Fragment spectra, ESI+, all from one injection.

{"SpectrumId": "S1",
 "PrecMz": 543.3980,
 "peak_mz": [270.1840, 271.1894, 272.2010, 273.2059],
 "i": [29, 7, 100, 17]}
Best ion formula, uncertain: C36H51N2O2+. (p = 0.76). Elutes at 4.5 min.

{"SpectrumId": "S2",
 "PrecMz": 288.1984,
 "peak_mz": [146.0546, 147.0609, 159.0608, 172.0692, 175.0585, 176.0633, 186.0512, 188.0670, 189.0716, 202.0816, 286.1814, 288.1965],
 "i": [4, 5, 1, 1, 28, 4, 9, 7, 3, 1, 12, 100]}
Probably not a sample metabolite as such: calcium adduct ion, CaC17H30N+. (p = 0.56). Elutes at 4.7 min.

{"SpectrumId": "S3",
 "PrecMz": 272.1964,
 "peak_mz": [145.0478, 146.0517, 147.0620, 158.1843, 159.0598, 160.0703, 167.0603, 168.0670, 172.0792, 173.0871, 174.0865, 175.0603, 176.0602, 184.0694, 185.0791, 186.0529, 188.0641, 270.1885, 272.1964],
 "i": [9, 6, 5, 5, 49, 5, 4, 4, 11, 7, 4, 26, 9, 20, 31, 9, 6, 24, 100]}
Probably not a sample metabolite as such: magnesium adduct ion, MgC13H27N3Na+. This scan alone may not settle the call. (p = 0.66). Elutes at 4.7 min.

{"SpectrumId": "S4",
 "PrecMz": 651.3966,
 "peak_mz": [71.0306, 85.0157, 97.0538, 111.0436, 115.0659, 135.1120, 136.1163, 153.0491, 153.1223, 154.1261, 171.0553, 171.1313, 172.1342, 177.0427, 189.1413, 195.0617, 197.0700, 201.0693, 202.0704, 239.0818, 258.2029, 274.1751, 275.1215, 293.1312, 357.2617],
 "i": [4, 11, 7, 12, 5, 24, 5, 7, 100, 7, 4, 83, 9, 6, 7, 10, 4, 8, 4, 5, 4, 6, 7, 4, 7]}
Composition C32H59O13+; not identified further. This scan alone may not settle the call. Some main peaks are unassigned, so the spectrum may be mixed. Elutes at 4.8 min.

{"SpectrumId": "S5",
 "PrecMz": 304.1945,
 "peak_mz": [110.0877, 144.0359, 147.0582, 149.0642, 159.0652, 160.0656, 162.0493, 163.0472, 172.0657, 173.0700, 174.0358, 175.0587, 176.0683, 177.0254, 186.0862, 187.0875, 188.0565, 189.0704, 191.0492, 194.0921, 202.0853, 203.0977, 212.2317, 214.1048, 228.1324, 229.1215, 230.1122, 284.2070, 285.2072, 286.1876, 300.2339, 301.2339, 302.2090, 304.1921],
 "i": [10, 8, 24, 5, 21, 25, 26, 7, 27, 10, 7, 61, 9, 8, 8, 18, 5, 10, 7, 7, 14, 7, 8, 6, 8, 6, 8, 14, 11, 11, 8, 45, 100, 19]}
Best ion formula, uncertain: C18H26NO3+. This scan alone may not settle the call. Some main peaks are unassigned, so the spectrum may be mixed. Elutes at 4.9 min.

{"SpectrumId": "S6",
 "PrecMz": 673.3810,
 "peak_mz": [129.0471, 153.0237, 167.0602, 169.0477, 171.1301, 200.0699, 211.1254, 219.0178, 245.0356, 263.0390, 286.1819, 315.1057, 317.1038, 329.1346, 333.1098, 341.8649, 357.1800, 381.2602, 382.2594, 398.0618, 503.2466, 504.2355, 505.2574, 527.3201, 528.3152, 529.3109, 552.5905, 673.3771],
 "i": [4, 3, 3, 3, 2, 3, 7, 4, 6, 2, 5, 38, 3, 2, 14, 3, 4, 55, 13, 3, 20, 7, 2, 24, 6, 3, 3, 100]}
Mass differences fit C6H10O4 to 527.3201. Fragment formulas: 505.2574 C22H42NaO11+, 317.1038 C17H17O6+. Tentatively Rha-Rha-C10-C10, CCCCCCCC(CC(=O)O)OC(=O)CC(CCCCCCC)OC1OC(C)C(O)C(O)C1OC1OC(C)C(O)C(O)C1O or a related isomer (C32H58O13, [M+Na]+). Class: Fatty Acyls. (p = 0.62). Elutes at 5.0 min.
Chance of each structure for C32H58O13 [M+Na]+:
  Rha-Rha-C10-C10, CCCCCCCC(CC(=O)O)OC(=O)CC(CCCCCCC)OC1OC(C)C(O)C(O)C1OC1OC(C)C(O)C(O)C1O (62%)
  CCCCCCCC(CC(=O)O)OC(=O)CC(CCCCCCC)OC1OC(C)C(O)C(OC2OC(C)C(O)C(O)C2O)C1O (6%)
  CCCCCCCC(CC(=O)O)OC(=O)CC(CCCCCCC)OC1(OC2OC(C)C(O)C(O)C2O)COC(C)C(O)C1O (5%)
  CCCCCC(C)C(CC(=O)O)OC(=O)CC(OC1OC(C)C(O)C(O)C1OC1OC(C)C(O)C(O)C1O)C(C)CCCCC (4%)
  none of these (23%)

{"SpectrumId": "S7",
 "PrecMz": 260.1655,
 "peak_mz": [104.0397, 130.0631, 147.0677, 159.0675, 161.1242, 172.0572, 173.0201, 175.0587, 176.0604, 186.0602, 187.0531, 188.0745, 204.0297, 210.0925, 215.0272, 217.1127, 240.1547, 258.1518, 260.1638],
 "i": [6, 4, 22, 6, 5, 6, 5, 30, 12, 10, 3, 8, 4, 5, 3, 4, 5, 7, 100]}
Best ion formula, uncertain: C16H22NO2+. Elutes at 5.0 min.

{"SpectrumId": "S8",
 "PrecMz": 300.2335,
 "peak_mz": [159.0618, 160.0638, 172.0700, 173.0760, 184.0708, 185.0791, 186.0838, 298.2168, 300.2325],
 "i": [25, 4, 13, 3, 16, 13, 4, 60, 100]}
Best ion formula, uncertain: C20H30NO+. This scan alone may not settle the call. Elutes at 5.0 min.

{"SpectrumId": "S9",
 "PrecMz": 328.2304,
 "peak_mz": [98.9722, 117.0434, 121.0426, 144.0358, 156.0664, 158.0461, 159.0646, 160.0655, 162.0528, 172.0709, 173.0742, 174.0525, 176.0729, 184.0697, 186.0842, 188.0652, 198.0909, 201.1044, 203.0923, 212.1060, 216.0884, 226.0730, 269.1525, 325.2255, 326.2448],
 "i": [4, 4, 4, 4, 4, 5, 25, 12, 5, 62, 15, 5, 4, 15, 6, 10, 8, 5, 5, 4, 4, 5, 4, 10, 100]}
Best ion formula, uncertain: C21H30NO2+. This scan alone may not settle the call. Some main peaks are unassigned, so the spectrum may be mixed. Elutes at 5.1 min.

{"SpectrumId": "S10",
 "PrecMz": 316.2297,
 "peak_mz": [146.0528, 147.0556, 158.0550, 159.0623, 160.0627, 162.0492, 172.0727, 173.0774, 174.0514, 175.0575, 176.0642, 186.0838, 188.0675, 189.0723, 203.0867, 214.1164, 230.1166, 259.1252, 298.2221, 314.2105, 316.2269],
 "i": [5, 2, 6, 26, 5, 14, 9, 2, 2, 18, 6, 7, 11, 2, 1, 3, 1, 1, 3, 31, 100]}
Best ion formula, uncertain: C20H30NO2+. This scan alone may not settle the call. Elutes at 5.1 min.

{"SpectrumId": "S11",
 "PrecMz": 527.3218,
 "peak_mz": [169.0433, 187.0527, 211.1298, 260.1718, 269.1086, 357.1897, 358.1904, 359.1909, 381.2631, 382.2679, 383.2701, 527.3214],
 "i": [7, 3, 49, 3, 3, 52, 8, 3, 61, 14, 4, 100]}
Mass differences fit C6H10O4 to 381.2631. [M+Na]+ of C26H48O9; probably Rha-C10-C10, CCCCCCCC(CC(=O)O)OC(=O)CC(CCCCCCC)OC1OC(C)C(O)C(O)C1O or a near isomer. Class: Fatty Acyls. (p = 0.79). Elutes at 5.2 min.
Chance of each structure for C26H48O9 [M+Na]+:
  Rha-C10-C10, CCCCCCCC(CC(=O)O)OC(=O)CC(CCCCCCC)OC1OC(C)C(O)C(O)C1O (79%)
  none of these (21%)

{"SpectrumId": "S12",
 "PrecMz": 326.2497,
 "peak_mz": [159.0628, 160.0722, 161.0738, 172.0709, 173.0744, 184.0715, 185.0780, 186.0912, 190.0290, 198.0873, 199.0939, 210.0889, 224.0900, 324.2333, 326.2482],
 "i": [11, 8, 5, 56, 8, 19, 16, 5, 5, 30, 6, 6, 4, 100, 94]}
Best ion formula, uncertain: C22H32NO+. This scan alone may not settle the call. Elutes at 5.2 min.

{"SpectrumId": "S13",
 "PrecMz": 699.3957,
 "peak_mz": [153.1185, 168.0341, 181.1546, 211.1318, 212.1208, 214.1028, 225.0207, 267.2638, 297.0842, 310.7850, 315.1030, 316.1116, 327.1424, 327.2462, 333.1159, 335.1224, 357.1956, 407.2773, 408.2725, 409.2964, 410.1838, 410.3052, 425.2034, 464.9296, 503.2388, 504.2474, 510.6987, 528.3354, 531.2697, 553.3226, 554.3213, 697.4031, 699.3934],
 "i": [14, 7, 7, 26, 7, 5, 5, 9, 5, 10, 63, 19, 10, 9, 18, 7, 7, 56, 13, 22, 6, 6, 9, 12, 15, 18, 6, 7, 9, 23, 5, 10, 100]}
C34H60NaO13+; most likely C34H60O13 as [M+Na]+. No structure assigned. Class: Fatty Acyls. This scan alone may not settle the call. (p = 0.85). Elutes at 5.2 min.
Chance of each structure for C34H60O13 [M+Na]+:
  CCCCCCCC=CC(CC(=O)O)OC(=O)CC(CCCCCCC)OC1OC(C)C(O)C(O)C1OC1OC(C)C(O)C(O)C1O (in silico) (10%)
  none of these (90%)

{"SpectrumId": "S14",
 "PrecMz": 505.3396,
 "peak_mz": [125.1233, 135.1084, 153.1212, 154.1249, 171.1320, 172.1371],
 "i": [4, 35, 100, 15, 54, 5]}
Composition C26H49O9+; not identified further. This scan alone may not settle the call. Some main peaks are unassigned, so the spectrum may be mixed. Elutes at 5.3 min.

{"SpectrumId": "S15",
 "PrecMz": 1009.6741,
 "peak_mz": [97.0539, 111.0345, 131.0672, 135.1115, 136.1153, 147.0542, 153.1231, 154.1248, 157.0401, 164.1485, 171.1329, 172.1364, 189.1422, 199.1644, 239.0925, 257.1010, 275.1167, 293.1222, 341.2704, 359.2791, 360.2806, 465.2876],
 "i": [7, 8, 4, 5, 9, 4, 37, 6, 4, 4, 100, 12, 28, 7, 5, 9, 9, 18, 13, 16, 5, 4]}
Composition C52H97O18+; not identified further. Another ion of the same compound would help confirm this. Some main peaks are unassigned, so the spectrum may be mixed. Elutes at 5.3 min.

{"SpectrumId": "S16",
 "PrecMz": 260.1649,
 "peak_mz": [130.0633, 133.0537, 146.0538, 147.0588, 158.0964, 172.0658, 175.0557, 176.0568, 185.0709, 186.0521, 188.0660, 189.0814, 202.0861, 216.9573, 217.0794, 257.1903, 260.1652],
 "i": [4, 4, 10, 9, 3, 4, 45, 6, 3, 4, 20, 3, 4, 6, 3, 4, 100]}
Best ion formula, uncertain: C16H22NO2+. This scan alone may not settle the call. Elutes at 5.4 min.

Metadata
Sample origin: Pseudomonas aeruginosa
MS platform: microTOF LC
Study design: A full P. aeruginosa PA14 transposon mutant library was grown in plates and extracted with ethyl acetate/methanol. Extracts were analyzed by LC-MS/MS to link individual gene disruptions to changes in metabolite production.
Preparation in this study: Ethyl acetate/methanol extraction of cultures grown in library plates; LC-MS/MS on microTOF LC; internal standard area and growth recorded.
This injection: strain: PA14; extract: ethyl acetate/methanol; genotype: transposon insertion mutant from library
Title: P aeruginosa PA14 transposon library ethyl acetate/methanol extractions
